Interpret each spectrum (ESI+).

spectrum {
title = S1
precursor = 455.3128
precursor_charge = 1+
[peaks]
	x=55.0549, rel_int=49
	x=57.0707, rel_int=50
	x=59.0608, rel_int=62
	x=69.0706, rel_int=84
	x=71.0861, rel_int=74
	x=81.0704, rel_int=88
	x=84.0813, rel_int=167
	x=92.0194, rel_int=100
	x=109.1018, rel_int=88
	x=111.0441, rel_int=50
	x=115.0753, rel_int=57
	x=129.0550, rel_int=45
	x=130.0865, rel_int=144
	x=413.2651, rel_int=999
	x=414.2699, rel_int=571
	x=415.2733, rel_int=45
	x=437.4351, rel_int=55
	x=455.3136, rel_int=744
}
Fragments with one fitting formula: 130.0865 C6H12NO2+, 109.1018 C8H13+, 84.0813 C5H10N+. Often a marker: 84.0813 (lysine or pipecolate immonium); isomers are possible. RT = 8.4 min

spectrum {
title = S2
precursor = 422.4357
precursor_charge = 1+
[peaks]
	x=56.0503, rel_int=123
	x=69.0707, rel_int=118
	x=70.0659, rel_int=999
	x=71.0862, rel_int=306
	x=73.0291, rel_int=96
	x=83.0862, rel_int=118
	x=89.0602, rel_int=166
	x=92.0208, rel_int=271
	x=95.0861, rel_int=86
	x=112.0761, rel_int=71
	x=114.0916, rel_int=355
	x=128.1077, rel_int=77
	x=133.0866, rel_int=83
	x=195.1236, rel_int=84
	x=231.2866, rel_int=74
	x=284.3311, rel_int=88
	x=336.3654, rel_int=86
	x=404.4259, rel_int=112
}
Mass differences fit H2O to 404.4259. Fragments with one fitting formula: 114.0916 C6H12NO+, 89.0602 C4H9O2+, 71.0862 C5H11+. Often a marker: 89.0602 (polyethylene glycol unit); isomers are possible. RT = 8.4 min

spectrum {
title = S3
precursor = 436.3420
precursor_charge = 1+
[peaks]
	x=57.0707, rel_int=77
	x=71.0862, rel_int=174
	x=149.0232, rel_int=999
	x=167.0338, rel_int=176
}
Main product ions: 167.0338 C8H7O4+, 149.0232 C8H5O3+, 71.0862 C5H11+. Ion C26H46NO4+, likely [M+NH4]+ of C26H42O4; structure open. Class: Benzene and substituted derivatives. RT = 8.5 min.
Possible structures for C26H42O4 [M+NH4]+ (probability): Dinonyl phthalate, CCCCCCCCCOC(=O)c1ccccc1C(=O)OCCCCCCCCC 11%; Octyl decyl phthalate, CCCCCCCCCCOC(=O)c1ccccc1C(=O)OCCCCCCCC 5%; 1-O-heptyl 2-O-undecyl benzene-1,2-dicarboxylate, CCCCCCCCCCCOC(=O)c1ccccc1C(=O)OCCCCCCC 4%; bis(2-ethylheptyl) benzene-1,2-dicarboxylate, CCCCCC(CC)COC(=O)c1ccccc1C(=O)OCC(CC)CCCCC 3%; not listed 77%

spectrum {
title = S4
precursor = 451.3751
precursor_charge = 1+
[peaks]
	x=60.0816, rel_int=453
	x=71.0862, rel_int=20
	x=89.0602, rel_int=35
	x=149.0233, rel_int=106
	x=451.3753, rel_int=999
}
Fragments with one fitting formula: 149.0233 C8H5O3+, 89.0602 C4H9O2+. Often a marker: 149.0233 (phthalate); isomers are possible. RT = 8.5 min

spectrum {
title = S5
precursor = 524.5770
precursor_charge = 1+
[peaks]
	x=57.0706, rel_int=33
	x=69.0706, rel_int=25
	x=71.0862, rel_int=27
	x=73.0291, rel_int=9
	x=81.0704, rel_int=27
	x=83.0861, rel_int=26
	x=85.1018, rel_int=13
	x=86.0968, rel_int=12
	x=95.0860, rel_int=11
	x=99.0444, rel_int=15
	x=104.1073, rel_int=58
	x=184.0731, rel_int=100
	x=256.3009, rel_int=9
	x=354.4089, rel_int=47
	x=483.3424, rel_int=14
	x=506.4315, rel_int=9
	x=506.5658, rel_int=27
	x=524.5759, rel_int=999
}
Fragments with one fitting formula: 104.1073 C5H14NO+, 81.0704 C6H9+, 71.0862 C5H11+. Often a marker: 104.1073 (choline); isomers are possible. RT = 8.5 min

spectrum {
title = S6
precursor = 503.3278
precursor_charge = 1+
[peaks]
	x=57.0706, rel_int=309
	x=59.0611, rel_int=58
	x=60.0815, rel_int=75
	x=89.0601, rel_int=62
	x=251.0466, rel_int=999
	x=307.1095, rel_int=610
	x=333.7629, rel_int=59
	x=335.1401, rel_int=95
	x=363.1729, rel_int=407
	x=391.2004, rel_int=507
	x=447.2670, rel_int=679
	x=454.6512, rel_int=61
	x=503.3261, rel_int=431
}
Mass differences fit C4H8 to 447.2670. Assigned ions: 447.2670 C26H40O4P+, 363.1729 C20H28O4P+, 307.1095 C16H20O4P+, 251.0466 C12H12O4P+, 57.0706 C4H9+. [M+H]+ of C30H47O4P; best candidate, uncertain: bis(2,4-ditert-butylphenyl) ethyl phosphate, CCOP(=O)(Oc1ccc(C(C)(C)C)cc1C(C)(C)C)Oc1ccc(C(C)(C)C)cc1C(C)(C)C. Class: Organic phosphoric acids and derivatives. RT = 8.5 min.
Possible structures for C30H47O4P [M+H]+ (probability): bis(2,4-ditert-butylphenyl) ethyl phosphate, CCOP(=O)(Oc1ccc(C(C)(C)C)cc1C(C)(C)C)Oc1ccc(C(C)(C)C)cc1C(C)(C)C 62%; not listed 38%

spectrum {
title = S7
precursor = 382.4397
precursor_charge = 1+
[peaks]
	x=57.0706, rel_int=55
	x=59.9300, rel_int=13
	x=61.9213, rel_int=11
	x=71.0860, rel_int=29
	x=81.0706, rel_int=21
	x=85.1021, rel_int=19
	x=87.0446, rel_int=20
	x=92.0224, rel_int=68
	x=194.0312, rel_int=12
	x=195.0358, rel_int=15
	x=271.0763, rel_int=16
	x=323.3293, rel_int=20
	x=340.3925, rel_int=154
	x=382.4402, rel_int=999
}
Ion formula probably C26H56N+. This scan alone may not settle the call. RT = 8.5 min

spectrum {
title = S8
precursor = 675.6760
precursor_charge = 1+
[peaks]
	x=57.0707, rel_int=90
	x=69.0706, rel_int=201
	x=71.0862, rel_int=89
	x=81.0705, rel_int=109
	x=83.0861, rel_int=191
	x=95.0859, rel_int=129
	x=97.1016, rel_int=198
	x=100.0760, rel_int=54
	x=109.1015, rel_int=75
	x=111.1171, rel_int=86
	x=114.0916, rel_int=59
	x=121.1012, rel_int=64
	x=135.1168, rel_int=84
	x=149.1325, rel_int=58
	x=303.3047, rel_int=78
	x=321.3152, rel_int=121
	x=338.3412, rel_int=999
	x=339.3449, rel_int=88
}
Main product ions: 97.1016 C7H13+, 69.0706 C5H9+. Composition C44H87N2O2+; not identified further. RT = 8.5 min

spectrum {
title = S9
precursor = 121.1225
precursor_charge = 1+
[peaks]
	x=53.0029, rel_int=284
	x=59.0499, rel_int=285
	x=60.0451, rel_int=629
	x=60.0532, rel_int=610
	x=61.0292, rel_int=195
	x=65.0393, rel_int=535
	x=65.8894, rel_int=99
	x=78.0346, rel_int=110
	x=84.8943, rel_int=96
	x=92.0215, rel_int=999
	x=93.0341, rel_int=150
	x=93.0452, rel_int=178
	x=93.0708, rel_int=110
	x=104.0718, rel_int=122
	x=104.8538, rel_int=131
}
Not annotated. RT = 8.6 min

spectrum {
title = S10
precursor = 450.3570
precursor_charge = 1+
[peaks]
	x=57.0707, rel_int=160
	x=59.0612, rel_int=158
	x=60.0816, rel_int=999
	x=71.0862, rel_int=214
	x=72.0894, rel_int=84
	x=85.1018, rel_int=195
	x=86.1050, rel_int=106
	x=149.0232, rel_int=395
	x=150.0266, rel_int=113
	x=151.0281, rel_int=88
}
Ion formula probably C27H48NO4+. This ion alone may not settle the call. RT = 8.6 min

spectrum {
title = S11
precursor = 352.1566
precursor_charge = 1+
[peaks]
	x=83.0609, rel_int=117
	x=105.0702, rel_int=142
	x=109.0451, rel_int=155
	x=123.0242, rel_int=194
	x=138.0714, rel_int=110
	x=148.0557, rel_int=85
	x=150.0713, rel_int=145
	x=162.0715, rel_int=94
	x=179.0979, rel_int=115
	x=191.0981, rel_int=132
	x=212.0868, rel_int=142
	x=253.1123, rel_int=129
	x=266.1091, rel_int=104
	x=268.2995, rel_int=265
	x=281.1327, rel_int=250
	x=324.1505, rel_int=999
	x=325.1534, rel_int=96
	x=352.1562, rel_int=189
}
Fragments with one fitting formula: 105.0702 C8H9+, 83.0609 C4H7N2+. RT = 8.6 min

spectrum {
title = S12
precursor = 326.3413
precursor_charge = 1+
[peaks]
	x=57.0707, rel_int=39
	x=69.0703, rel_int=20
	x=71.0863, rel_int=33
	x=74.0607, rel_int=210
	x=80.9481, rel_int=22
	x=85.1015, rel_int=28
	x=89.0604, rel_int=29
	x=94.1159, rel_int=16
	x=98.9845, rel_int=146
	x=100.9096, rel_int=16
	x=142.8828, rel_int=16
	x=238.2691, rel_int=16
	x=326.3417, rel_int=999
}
Main product ions: 74.0607 C3H8NO+, 71.0863 C5H11+, 57.0707 C4H9+. Ion C21H44NO+, likely [M+H]+ of C21H43NO; structure open. RT = 8.6 min.
Possible structures for C21H43NO [M+H]+ (probability): N-methyl-N-octadecylacetamide, CCCCCCCCCCCCCCCCCCN(C)C(C)=O 6%; N-nonadecylacetamide, CCCCCCCCCCCCCCCCCCCNC(C)=O 5%; not listed 89%

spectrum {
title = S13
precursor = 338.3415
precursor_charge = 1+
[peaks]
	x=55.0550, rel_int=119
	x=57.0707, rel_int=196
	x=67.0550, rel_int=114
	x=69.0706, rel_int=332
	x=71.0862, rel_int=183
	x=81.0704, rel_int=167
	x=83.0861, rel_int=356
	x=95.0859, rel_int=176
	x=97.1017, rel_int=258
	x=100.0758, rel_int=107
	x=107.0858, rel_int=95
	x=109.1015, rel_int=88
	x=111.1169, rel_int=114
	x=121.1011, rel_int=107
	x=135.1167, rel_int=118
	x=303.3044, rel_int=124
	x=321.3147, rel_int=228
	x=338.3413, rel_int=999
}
Mass differences fit H2O + NH3 to 303.3044. Peaks explained: 97.1017 C7H13+, 83.0861 C6H11+, 69.0706 C5H9+. Ion C22H44NO+, likely [M+H]+ of C22H43NO; structure open. Class: Fatty Acyls. RT = 8.6 min

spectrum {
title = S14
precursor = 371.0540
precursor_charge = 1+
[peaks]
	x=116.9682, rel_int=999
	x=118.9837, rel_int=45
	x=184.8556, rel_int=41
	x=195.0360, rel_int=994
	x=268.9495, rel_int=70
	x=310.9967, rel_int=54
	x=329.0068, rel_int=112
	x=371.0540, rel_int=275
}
Likely metal adduct ion. RT = 8.6 min

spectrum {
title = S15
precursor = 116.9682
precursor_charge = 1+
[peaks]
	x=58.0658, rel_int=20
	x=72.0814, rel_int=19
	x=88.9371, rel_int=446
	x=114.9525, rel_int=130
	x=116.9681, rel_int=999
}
Likely inorganic or metal-containing ion. RT = 8.7 min

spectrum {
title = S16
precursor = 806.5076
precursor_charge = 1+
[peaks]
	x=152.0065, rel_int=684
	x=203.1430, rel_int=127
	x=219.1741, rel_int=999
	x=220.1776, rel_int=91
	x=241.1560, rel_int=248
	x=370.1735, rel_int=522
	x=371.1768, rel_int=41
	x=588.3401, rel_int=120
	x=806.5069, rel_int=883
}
Main product ions: 219.1741 C15H23O+, 152.0065 C3H3N3NaO3+. [M+Na]+ of C48H69N3O6; best candidate, uncertain: Irganox 3114, CC(C)(C)c1cc(Cn2c(=O)n(Cc3cc(C(C)(C)C)c(O)c(C(C)(C)C)c3)c(=O)n(Cc3cc(C(C)(C)C)c(O)c(C(C)(C)C)c3)c2=O)cc(C(C)(C)C)c1O. Class: Benzene and substituted derivatives. RT = 8.7 min.
Possible structures for C48H69N3O6 [M+Na]+ (probability): Irganox 3114, CC(C)(C)c1cc(Cn2c(=O)n(Cc3cc(C(C)(C)C)c(O)c(C(C)(C)C)c3)c(=O)n(Cc3cc(C(C)(C)C)c(O)c(C(C)(C)C)c3)c2=O)cc(C(C)(C)C)c1O 69%; not listed 31%

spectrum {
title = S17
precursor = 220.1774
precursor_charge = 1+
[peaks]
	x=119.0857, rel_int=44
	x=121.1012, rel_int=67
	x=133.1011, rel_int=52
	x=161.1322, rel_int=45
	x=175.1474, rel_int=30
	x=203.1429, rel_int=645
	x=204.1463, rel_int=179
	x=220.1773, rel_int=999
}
No confident match or formula. RT = 8.7 min

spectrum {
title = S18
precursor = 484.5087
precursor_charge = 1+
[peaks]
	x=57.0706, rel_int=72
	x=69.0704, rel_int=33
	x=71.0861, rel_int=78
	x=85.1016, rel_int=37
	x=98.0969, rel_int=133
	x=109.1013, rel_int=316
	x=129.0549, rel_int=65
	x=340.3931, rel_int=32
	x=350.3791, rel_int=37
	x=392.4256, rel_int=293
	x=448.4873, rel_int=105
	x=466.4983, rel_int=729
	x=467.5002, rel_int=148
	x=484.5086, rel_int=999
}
Ion C31H66NO2+, likely [M+H]+ of C31H65NO2; structure open. RT = 8.7 min

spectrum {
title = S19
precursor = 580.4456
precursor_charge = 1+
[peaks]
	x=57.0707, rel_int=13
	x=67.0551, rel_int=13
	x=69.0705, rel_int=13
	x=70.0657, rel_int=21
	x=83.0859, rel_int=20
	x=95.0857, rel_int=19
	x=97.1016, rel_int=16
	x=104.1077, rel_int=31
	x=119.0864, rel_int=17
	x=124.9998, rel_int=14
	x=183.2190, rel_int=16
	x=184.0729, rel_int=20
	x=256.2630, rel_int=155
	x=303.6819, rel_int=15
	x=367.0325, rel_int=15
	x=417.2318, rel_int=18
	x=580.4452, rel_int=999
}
Ion formula probably C34H59N3NaO3+. This ion alone may not settle the call. RT = 8.7 min

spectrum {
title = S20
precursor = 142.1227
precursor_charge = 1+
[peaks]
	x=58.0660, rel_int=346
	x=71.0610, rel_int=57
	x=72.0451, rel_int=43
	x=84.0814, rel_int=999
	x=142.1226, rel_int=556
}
Ion C8H16NO+, likely [M+H]+ of C8H15NO; structure open. RT = 8.7 min

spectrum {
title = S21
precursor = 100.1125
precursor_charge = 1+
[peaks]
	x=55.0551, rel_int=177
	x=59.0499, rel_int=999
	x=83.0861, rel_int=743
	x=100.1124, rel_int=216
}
Mass differences fit NH3 to 83.0861, C2H7N to 55.0551. Composition C6H14N+; not identified further. RT = 8.7 min

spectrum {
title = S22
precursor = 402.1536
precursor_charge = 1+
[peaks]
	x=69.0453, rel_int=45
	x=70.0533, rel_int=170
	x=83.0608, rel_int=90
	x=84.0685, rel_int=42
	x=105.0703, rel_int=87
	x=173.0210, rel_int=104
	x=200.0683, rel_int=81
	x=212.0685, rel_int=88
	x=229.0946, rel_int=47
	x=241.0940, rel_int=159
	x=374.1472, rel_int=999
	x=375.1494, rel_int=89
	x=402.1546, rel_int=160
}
Fragments with one fitting formula: 105.0703 C8H9+, 83.0608 C4H7N2+. RT = 8.7 min

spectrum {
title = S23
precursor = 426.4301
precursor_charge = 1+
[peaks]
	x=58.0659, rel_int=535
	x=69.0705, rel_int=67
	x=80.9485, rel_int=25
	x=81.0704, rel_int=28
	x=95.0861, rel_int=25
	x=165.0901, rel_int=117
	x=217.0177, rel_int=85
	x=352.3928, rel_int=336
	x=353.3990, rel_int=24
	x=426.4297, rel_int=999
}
Fragments with one fitting formula: 81.0704 C6H9+, 69.0705 C5H9+. RT = 8.8 min

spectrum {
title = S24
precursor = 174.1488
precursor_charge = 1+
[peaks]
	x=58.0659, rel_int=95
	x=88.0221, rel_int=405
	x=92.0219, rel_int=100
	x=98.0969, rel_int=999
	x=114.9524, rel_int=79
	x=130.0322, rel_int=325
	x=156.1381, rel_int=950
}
Mass differences fit H2O to 156.1381. Fragments: 156.1381 C9H18NO+, 98.0969 C6H12N+, 58.0659 C3H8N+. Composition C9H20NO2+; not identified further. RT = 8.8 min.
Possible structures for C9H21NO3 [M+H-H2O]+ (probability): Triisopropanolamine, CC(O)CN(CC(C)O)CC(C)O 30%; not listed 70%

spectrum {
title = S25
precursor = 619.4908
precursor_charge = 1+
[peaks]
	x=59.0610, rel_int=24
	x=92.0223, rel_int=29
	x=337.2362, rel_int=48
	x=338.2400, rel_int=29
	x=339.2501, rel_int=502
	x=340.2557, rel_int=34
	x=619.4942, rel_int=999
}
Ion formula probably C36H68NaO6+. RT = 8.8 min

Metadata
Organism: Homo sapiens
Instrument: Q-Exactive MS
Study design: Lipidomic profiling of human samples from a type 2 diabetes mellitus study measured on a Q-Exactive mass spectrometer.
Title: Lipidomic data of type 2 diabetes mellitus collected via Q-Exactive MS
Keywords: metabolomics
